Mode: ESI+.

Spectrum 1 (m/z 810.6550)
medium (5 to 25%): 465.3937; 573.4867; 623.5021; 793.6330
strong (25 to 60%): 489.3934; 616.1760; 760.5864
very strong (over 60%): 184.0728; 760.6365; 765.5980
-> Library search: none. Formula: undetermined. Precursor loses NH3 to 793.6330, C2H7N to 765.5980. Elutes at 9.1 min.

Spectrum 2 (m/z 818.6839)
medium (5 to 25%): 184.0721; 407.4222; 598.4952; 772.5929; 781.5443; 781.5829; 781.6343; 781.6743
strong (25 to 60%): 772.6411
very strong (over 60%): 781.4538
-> Best ion formula, uncertain: C50H92NO7+. The call may need more than this one scan. Some main peaks are unassigned, so the spectrum may be mixed. Elutes at 9.1 min.

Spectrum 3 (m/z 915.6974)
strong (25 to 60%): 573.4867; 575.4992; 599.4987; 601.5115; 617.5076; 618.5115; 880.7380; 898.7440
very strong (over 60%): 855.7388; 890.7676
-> Best ion formula, uncertain: C57H96NaO7+. This ion alone may not settle the call. Elutes at 9.2 min.

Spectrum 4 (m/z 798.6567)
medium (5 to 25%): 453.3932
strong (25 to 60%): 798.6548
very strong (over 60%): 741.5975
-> Best ion formula, uncertain: C50H88NO6+. Elutes at 9.3 min.

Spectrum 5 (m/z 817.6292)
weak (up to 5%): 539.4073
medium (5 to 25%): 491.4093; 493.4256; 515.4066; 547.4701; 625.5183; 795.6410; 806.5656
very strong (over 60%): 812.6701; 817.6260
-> Best ion formula, uncertain: C51H86NaO6+. This scan alone may not settle the call. Elutes at 9.3 min.

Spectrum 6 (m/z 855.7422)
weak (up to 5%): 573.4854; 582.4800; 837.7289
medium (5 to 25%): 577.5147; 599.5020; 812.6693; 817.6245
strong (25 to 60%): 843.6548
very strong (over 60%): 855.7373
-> Best ion formula, uncertain: C55H99O6+. Elutes at 9.3 min.

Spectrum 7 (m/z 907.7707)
medium (5 to 25%): 59.0636; 577.5165 [C37H69O4+]; 589.4786 [C37H65O5+]; 601.5150 [C39H69O4+]; 617.5149 [C39H69O5+]; 871.7321
strong (25 to 60%): 591.4964 [C37H67O5+]; 888.7643
very strong (over 60%): 575.5020 [C37H67O4+]; 615.4965 [C39H67O5+]
-> Best ion formula, uncertain: C59H103O6+. Elutes at 9.3 min.

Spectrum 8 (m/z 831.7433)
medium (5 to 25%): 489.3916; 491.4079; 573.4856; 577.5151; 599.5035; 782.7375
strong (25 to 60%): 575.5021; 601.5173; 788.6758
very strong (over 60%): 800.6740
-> Best ion formula, uncertain: C53H99O6+. Elutes at 9.4 min.

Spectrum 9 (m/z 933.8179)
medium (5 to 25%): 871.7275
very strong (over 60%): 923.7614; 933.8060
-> Best ion formula, uncertain: C57H109N2O7+. This ion alone may not settle the call. Some main peaks are unassigned, so the spectrum may be mixed. Elutes at 9.4 min.

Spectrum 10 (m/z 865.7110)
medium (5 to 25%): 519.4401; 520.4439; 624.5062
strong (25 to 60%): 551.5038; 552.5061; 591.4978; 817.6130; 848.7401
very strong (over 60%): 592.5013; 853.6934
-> Best ion formula, uncertain: C55H94NO6+. What was isolated is the M+1 isotope of that ion. Elutes at 9.5 min.

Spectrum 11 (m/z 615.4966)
weak (up to 5%): 147.1194; 161.1328 [C12H17+]; 277.2155 [C18H29O2+]; 279.2303 [C18H31O2+]; 493.3378
medium (5 to 25%): 465.3929 [C29H53O4+ (loss of C10H14O)]; 493.4229 [C31H57O4+ (loss of C8H10O)]; 613.4827; 613.5737
very strong (over 60%): 615.4968 [precursor]
-> Best ion formula, uncertain: C39H67O5+. Elutes at 9.5 min.

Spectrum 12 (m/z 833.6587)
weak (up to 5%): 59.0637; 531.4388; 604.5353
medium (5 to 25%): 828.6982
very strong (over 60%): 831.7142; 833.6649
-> The ion is C52H90NaO6+. This ion alone may not settle the call. Some main peaks are unassigned, so the spectrum may be mixed. Elutes at 9.6 min.

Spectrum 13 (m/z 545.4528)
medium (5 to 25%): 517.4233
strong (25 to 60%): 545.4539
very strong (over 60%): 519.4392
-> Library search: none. Ranked ion formulas (unconfirmed): C35H61O4+ (score 0.55, explains 84%); C33H62NaO4+ (score 0.09, explains 84%). The first would be C35H60O4 as [M+H]+. Under C35H61O4+: fragments: 519.4392 C33H59O4+, 517.4233 C33H57O4+. Precursor loses C2H4 to 517.4233. Elutes at 9.6 min.

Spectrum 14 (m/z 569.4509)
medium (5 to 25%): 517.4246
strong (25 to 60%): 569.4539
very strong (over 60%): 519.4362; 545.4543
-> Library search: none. Ranked ion formulas (unconfirmed): C32H61N2O6+ (score 0.40, explains 77%). Elutes at 9.6 min.

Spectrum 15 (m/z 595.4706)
weak (up to 5%): 311.2594; 337.2777; 569.3690
medium (5 to 25%): 517.4249 [C33H57O4+ (loss of C6H6)]
strong (25 to 60%): 569.4535 [C37H61O4+ (loss of C2H2)]
very strong (over 60%): 519.4385 [C33H59O4+ (loss of C6H4)]; 545.4522; 595.4686 [precursor]
-> Best ion formula, uncertain: C39H63O4+. Elutes at 9.6 min.

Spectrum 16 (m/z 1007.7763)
weak (up to 5%): 909.7065; 922.6979
medium (5 to 25%): 848.6769 [C54H90NO6+ (loss of C11H13N)]; 922.7471; 933.6851 [C61H91NO6+•]
very strong (over 60%): 933.7957 [C64H103NO3+•]
-> Best ion formula, uncertain: C65H103N2O6+. This ion alone may not settle the call. Elutes at 9.7 min.

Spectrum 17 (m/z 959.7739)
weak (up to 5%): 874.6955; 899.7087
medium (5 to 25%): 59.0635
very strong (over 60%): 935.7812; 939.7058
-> Best ion formula, uncertain: C61H103N2O6+. This ion alone may not settle the call. Elutes at 9.8 min.

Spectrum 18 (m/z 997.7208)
weak (up to 5%): 203.1800 [C15H23+]; 651.5234
medium (5 to 25%): 337.2730; 649.5142 [C41H70NaO4+]; 669.4849; 671.4972 [C43H68NaO4+]; 951.7400
very strong (over 60%): 623.5008; 647.5007; 968.7698
-> The ion is C65H98NaO6+. Likely class: Glycerolipids. This ion alone may not settle the call. Elutes at 9.8 min.

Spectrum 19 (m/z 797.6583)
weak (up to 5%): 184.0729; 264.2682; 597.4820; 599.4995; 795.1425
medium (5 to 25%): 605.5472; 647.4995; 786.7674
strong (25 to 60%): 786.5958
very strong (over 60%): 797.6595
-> The ion is C51H89O6+. This scan alone may not settle the call. Elutes at 9.8 min.

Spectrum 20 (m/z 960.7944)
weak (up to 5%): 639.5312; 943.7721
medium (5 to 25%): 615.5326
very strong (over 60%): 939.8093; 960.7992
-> Best ion formula, uncertain: C62H106NO6+. Some main peaks are unassigned, so the spectrum may be mixed. Elutes at 10.2 min.

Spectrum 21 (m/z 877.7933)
medium (5 to 25%): 563.5035; 565.5185 [C36H69O4+]; 575.5017; 577.5126 [C32H69N2O6+]; 578.5160 [C36H68NO4+]; 579.5240; 589.5176; 603.5284 [C34H71N2O6+]; 604.5287 [C38H70NO4+]
very strong (over 60%): 877.7939 [precursor]
-> Best ion formula, uncertain: C54H105N2O6+. This ion alone may not settle the call. Elutes at 10.4 min.

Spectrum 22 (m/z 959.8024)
weak (up to 5%): 341.3047 [C21H41O3+]; 627.5349
medium (5 to 25%): 605.5460 [C37H74NaO4+]; 607.5643; 633.5778; 653.5485; 655.5634; 937.8157
strong (25 to 60%): 954.8465
very strong (over 60%): 959.7971 [precursor]
-> Best ion formula, uncertain: C61H108NaO6+. Elutes at 10.7 min.

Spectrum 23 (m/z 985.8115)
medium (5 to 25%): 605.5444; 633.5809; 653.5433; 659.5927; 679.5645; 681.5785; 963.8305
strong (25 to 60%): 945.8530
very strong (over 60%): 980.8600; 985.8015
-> The ion is C63H110NaO6+. This ion alone may not settle the call. Some main peaks are unassigned, so the spectrum may be mixed. Elutes at 10.8 min.

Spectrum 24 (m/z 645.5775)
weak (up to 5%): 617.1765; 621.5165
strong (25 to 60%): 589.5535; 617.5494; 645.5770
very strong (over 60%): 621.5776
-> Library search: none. Ranked ion formulas (unconfirmed): C42H77O4+ (score 0.33, explains 82%). Precursor loses C2H4 to 617.5494. Elutes at 10.9 min.

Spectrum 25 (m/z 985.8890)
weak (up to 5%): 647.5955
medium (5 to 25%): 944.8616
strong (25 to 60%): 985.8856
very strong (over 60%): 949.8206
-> Best ion formula, uncertain: C62H117N2O6+. This ion alone may not settle the call. Some main peaks are unassigned, so the spectrum may be mixed. Elutes at 10.9 min.

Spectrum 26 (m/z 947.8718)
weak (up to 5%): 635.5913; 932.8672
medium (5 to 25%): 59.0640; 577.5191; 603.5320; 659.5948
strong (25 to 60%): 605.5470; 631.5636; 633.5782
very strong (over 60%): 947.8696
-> Best ion formula, uncertain: C59H115N2O6+. This ion alone may not settle the call. Elutes at 11.0 min.

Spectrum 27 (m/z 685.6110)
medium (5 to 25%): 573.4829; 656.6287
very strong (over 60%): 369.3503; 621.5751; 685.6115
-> Best ion formula, uncertain: C45H81O4+. Elutes at 11.1 min.

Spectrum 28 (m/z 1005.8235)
medium (5 to 25%): 575.4991 [C39H68K+]; 619.5648 [C40H75O4+]; 631.5621; 645.5770 [C44H78K+]; 673.6079 [C46H82K+]
strong (25 to 60%): 603.5322 [C39H71O4+]; 647.5938; 649.6074 [C44H82K+]; 946.8721
very strong (over 60%): 1005.8228 [precursor]
-> Best ion formula, uncertain: C63H114KO6+. Elutes at 11.1 min.

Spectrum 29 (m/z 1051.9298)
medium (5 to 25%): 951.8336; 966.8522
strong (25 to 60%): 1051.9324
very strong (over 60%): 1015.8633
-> Best ion formula, uncertain: C67H123N2O6+. This ion alone may not settle the call. Some main peaks are unassigned, so the spectrum may be mixed. Elutes at 11.2 min.

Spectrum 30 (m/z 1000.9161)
weak (up to 5%): 603.5302; 629.5468 [C41H73O4+]; 673.6107 [C44H81O4+]; 904.7431; 904.8263 [C61H108O4+•]; 983.8974 [C64H119O6+ (loss of NH3)]
medium (5 to 25%): 601.5172 [C39H69O4+]; 701.6419 [C46H85O4+]; 703.6578 [C46H87O4+]
very strong (over 60%): 1000.9230 [precursor]
-> Best ion formula, uncertain: C64H122NO6+. Elutes at 11.4 min.

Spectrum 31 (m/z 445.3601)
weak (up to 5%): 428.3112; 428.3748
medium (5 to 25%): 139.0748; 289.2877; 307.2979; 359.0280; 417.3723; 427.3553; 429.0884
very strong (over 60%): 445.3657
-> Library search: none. Formula: undetermined. Elutes at 12.2 min.

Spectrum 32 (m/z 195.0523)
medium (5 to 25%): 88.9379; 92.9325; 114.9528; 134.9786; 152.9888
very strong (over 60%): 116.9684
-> Reads as inorganic or metal-containing ion. Elutes at 12.3 min.

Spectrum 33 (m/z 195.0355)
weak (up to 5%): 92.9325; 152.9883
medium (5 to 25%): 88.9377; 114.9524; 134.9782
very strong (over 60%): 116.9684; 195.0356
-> Reads as inorganic or metal-containing ion. Elutes at 13.3 min.

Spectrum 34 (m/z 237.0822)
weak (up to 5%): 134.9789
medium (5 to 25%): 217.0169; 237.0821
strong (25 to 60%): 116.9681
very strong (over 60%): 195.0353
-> Probably not a sample metabolite as such: calcium adduct ion, CaC8H21O3S+. Elutes at 13.3 min.

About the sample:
Source: Rattus norvegicus
Preparation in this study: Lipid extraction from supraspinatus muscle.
Run details: time: 60 days after surgery; health: rotator cuff tear; material: supraspinatus muscle; setting: left shoulder
Study: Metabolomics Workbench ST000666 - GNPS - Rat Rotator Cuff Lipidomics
